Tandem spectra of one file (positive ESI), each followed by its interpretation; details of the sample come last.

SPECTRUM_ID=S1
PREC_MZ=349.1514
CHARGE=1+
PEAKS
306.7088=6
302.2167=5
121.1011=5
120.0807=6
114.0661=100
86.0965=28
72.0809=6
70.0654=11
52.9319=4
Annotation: Fragments with one fitting formula: 120.0807 C8H10N+, 114.0661 C4H8N3O+, 86.0965 C5H12N+, 72.0809 C4H10N+, 70.0654 C4H8N+. Commonly read as 86.0965 (leucine or isoleucine immonium), though other structures fit. Formula: undetermined. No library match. Eluted at 149 s.

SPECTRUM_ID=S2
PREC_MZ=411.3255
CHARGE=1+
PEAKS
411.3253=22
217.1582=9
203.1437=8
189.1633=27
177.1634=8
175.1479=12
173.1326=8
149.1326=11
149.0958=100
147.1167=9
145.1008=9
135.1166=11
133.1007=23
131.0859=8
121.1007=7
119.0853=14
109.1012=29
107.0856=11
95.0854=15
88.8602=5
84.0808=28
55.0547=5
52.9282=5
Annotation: Fragments with one fitting formula: 173.1326 C13H17+, 149.1326 C11H17+, 149.0958 C10H13O+, 147.1167 C11H15+, 145.1008 C11H13+, 135.1166 C10H15+, 133.1007 C10H13+, 131.0859 C10H11+, 121.1007 C9H13+, 119.0853 C9H11+, 109.1012 C8H13+, 107.0856 C8H11+, 95.0854 C7H11+, 84.0808 C5H10N+, 55.0547 C4H7+. Commonly read as 84.0808 (lysine or pipecolate immonium), though other structures fit. Formula: undetermined. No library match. Eluted at 382 s.

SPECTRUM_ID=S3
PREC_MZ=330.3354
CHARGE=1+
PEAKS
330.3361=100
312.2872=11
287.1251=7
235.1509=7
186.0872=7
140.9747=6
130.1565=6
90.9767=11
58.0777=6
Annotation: Composition C20H44NO2+; not identified further. This scan alone may not settle the call. Eluted at 393 s.

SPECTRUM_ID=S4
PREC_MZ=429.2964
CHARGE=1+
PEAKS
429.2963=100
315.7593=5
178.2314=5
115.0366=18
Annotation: Best ion formula, uncertain: C25H42NaO4+. This ion alone may not settle the call. (p = 0.66). Eluted at 405 s.
Peak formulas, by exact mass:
429.2963: C25H42NaO4+ (precursor)
115.0366: C3H8NaO3+

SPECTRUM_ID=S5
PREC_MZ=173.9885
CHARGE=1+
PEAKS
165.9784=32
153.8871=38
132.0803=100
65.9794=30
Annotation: Likely inorganic or metal-containing ion. (p = 0.65). Eluted at 661 s.

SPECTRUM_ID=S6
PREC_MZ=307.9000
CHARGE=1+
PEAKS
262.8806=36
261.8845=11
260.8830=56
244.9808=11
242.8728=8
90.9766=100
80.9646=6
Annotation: Likely inorganic or metal-containing ion. (p = 0.80). Eluted at 714 s.

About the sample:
Organism: Rattus
Instrument: Q Exactive
Preparation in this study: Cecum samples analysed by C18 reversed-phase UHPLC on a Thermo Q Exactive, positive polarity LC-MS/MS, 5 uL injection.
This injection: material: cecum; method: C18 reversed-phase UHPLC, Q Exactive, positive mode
Study: SEED - Rat Cecum
